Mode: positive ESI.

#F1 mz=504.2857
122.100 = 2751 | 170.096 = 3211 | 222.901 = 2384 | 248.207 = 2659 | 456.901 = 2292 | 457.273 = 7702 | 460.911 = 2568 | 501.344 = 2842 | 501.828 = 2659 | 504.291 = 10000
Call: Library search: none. No formula scored well. Low-mass fragments fit 170.096 C12H12N+. Retention 9.5 min.

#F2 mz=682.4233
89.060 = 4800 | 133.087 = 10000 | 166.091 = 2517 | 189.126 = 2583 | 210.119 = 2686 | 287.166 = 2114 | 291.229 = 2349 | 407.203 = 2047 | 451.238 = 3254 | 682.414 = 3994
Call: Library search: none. No formula scored well. Low-mass fragments fit 89.060 C4H9O2+. Retention 6.1 min.

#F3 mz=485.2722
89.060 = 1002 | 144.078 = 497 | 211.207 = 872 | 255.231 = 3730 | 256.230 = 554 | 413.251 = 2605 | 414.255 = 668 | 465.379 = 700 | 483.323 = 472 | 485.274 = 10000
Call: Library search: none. No formula scored well. Low-mass fragments fit 89.060 C4H9O2+. Retention 6.8 min.

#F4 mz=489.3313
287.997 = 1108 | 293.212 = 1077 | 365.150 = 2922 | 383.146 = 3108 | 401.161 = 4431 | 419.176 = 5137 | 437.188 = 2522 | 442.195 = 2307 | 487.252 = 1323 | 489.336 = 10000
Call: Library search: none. No formula scored well. Retention 5.7 min.

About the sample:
Organism or sample type: Homo sapiens
MS platform: maXis
Study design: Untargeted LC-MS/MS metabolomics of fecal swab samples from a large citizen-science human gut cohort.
Material: feces
Clinical group: unhealthy (not otherwise specified)
Extract: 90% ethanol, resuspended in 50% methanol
Dataset: AmericanGut3K dataset
Accession: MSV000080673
